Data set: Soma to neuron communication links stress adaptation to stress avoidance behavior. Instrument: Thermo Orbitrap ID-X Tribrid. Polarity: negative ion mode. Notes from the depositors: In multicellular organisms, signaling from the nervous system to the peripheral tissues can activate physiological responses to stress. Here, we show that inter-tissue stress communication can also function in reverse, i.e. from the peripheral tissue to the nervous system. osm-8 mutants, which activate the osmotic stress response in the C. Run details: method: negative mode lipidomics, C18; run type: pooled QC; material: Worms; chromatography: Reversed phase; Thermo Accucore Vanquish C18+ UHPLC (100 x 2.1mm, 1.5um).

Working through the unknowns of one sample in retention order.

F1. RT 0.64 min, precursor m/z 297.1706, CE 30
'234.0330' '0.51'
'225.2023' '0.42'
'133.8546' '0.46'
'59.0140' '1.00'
Best ion formula, uncertain: C16H25O5-. The spectrum may be mixed.

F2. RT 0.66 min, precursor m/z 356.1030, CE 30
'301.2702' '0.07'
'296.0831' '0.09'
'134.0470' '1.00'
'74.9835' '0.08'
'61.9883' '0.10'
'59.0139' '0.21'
Formula: undetermined. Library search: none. The spectrum may be mixed.

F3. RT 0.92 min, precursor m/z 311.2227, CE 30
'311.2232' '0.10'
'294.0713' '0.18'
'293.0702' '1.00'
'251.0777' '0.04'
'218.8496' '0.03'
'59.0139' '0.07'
Best ion formula, uncertain: C18H31O4-. This ion alone may not settle the call. Much of the strong signal is not assigned to this ion. The spectrum may be mixed.

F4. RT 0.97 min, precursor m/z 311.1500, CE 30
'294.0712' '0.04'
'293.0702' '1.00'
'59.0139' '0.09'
Best ion formula, uncertain: C16H23O6-. This ion alone may not settle the call. Much of the strong signal is not assigned to this ion. The spectrum may be mixed.

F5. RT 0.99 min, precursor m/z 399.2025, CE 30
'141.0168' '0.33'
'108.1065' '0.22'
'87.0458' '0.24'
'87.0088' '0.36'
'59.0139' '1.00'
Best ion formula, uncertain: C20H31O8-. This scan alone may not settle the call. The spectrum may be mixed.
Peaks:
  87.0458 C4H7O2-
  87.0088 C3H3O3-
  59.0139 C2H3O2-

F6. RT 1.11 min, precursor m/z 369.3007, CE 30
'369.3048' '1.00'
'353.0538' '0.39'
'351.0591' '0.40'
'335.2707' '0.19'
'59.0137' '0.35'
Best ion formula, uncertain: C22H41O4-. The spectrum may be mixed.

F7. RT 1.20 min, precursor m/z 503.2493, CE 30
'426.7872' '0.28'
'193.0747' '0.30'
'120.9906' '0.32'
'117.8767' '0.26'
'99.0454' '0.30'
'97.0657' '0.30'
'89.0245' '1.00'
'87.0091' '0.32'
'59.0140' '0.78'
Best ion formula, uncertain: C24H39O11-.
Peaks:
  99.0454 C5H7O2-
  97.0657 C6H9O-
  89.0245 C3H5O3-
  87.0091 C3H3O3-
  59.0140 C2H3O2-

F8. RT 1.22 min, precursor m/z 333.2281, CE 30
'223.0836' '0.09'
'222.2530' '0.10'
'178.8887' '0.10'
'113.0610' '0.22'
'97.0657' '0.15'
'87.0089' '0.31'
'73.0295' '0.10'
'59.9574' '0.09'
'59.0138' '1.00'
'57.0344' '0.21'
Best ion formula, uncertain: C17H33O6-. The spectrum may be mixed.
Peaks:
  113.0610 C6H9O2-
  97.0657 C6H9O-
  87.0089 C3H3O3-
  73.0295 C3H5O2-
  59.0138 C2H3O2-
  57.0344 C3H5O-

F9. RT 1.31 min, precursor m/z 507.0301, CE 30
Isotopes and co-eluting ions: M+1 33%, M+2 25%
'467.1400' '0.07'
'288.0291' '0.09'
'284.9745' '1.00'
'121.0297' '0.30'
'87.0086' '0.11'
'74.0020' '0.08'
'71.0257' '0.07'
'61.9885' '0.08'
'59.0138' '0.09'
Formula: undetermined. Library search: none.

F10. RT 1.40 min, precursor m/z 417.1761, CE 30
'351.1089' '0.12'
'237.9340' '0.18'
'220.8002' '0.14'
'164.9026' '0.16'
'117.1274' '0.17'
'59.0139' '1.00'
Ion formula C19H29O10-; adduct and structure open. This scan alone may not settle the call. The spectrum may be mixed.
Peaks:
  351.1089 C17H19O8- (loss of C2H10O2)
  59.0139 C2H3O2-

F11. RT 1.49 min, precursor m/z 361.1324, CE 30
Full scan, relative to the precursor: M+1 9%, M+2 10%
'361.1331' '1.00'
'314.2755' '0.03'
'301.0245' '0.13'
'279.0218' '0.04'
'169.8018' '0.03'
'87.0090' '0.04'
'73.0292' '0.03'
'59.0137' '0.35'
Formula: undetermined. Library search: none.

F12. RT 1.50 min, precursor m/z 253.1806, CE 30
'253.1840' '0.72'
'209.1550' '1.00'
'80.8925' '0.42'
Ion formula C15H25O3-; adduct and structure open. This scan alone may not settle the call. The spectrum may be mixed.
Ranked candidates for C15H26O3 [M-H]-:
  0.15 Gloeosteretriol, CC1C(O)CC2(O)CC3(O)CC(C)(C)CC3C12C
  0.85 other
Peaks:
  209.1550 C13H21O2- (loss of C2H4O)

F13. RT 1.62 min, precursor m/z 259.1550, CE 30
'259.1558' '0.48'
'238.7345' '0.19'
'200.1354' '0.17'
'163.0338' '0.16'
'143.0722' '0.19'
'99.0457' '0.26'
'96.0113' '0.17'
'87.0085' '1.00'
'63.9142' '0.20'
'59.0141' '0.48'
Ion formula C13H23O5-; adduct and structure open. This scan alone may not settle the call. The spectrum may be mixed.
Peaks:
  259.1558 C13H23O5- precursor
  143.0722 C7H11O3-
  99.0457 C5H7O2-
  87.0085 C3H3O3-
  59.0141 C2H3O2-

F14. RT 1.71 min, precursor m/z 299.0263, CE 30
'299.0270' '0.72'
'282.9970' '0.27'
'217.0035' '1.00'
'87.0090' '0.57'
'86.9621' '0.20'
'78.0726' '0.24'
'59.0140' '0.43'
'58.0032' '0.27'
Formula: undetermined. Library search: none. The spectrum may be mixed.

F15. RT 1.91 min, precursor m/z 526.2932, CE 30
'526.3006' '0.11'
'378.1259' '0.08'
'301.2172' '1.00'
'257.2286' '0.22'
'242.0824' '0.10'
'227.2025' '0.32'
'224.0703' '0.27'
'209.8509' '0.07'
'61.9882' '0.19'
Ion formula C27H45NO7P-; adduct and structure open. This scan alone may not settle the call.
Peaks:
  301.2172 C20H29O2-
  242.0824 C14H12NO3-
  227.2025 C14H27O2-
  224.0703 C7H15NO5P-
